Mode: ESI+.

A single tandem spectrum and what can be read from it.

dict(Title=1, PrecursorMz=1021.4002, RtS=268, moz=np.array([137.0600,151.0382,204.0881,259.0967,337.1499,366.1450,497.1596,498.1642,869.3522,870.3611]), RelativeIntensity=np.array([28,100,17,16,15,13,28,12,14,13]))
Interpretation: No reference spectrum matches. Formula: undetermined. By mass alone: 137.0600 C8H9O2+.
